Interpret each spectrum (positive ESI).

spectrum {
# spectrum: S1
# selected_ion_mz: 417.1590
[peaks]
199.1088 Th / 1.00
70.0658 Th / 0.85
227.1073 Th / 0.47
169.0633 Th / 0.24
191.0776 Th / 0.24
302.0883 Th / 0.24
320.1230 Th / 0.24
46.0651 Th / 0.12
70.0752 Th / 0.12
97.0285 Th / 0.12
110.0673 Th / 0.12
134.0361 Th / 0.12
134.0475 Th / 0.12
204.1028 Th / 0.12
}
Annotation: Fragments with one fitting formula: 70.0658 C4H8N+, 46.0651 C2H8N+. Commonly read as 70.0658 (proline immonium), though other structures fit. Ranked ion formulas (unconfirmed): C20H25N4O4S+ 0.18. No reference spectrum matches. tR 475 s.

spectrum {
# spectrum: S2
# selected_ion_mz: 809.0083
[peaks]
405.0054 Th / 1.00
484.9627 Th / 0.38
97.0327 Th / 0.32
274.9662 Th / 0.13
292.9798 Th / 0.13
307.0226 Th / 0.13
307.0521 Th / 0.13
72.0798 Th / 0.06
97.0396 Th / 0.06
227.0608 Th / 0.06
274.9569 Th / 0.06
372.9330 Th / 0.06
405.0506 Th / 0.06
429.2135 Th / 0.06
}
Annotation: Possibly a dimer of the ion at 405.0054. Fragments with one fitting formula: 97.0396 C4H5N2O+, 72.0798 C4H10N+. Formula: undetermined. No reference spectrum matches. tR 476 s.

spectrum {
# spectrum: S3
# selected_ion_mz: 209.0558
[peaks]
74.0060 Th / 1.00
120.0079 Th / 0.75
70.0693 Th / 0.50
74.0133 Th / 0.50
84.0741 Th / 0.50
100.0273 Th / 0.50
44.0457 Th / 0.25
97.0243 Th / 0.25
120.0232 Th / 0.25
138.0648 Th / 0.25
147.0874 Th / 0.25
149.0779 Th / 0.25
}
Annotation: Best ion formula, uncertain: C9H9N2O4+. This ion alone may not settle the call. Some main peaks are unassigned, so the spectrum may be mixed. tR 480 s.

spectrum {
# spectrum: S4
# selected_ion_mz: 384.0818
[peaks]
97.0285 Th / 1.00
138.0549 Th / 1.00
70.0611 Th / 0.50
127.0494 Th / 0.50 [C5H7N2O2+]
154.0619 Th / 0.50
172.0730 Th / 0.50
206.0508 Th / 0.50
216.0800 Th / 0.50
234.0677 Th / 0.50
234.0913 Th / 0.50
237.1326 Th / 0.50
}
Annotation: [M+H]+ of C16H15F2N3O4S; best candidate, uncertain: Pantoprazole, COc1ccnc(CS(=O)c2nc3cc(OC(F)F)ccc3[nH]2)c1OC. (p = 0.64) The spectrum may be mixed. tR 480 s.
Structure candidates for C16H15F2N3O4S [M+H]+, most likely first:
- Pantoprazole, COc1ccnc(CS(=O)c2nc3cc(OC(F)F)ccc3[nH]2)c1OC 0.64
- not listed 0.36

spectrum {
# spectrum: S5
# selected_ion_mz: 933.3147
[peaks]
353.1219 Th / 1.00
529.9753 Th / 1.00
223.0659 Th / 0.50
352.1034 Th / 0.50 [C16H18NO8+]
552.2676 Th / 0.50 [C24H42NO13+]
}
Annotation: Best ion formula, uncertain: C34H58N2NaO26+. This ion alone may not settle the call. (p = 0.85) The spectrum may be mixed. tR 482 s.

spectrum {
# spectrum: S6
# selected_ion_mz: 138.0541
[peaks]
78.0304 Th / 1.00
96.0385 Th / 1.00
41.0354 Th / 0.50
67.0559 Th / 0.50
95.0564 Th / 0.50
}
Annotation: Best ion formula, uncertain: C7H8NO2+. May be an in-source fragment. Some main peaks are unassigned, so the spectrum may be mixed. tR 483 s.

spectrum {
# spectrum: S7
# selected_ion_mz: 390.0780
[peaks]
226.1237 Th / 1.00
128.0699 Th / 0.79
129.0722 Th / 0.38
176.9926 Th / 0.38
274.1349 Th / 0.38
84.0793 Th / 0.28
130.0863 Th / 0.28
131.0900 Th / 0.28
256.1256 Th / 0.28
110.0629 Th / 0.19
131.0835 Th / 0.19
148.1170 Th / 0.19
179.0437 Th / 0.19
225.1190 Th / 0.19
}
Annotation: Fragments with one fitting formula: 84.0793 C5H10N+. Commonly read as 84.0793 (lysine or pipecolate immonium), though other structures fit. Formula: undetermined. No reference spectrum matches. The spectrum may be mixed. tR 485 s.

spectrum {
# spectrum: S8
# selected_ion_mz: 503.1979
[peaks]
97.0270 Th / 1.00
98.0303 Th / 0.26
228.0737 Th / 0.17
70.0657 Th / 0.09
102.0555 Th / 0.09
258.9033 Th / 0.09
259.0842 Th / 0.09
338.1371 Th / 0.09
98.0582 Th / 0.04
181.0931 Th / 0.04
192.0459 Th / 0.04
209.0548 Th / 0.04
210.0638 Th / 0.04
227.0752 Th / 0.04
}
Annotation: Fragments with one fitting formula: 102.0555 C4H8NO2+, 70.0657 C4H8N+. Formula: undetermined. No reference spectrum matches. The spectrum may be mixed. tR 487 s.

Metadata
Sample origin: Homo sapiens
MS platform: ABI Sciex 6600 TripleTOF
Study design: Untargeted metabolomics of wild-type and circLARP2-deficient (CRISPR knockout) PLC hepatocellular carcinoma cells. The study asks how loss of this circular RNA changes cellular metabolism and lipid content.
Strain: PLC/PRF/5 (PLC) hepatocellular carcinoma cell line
Genotype: wild type
Material: Cultured cells
Run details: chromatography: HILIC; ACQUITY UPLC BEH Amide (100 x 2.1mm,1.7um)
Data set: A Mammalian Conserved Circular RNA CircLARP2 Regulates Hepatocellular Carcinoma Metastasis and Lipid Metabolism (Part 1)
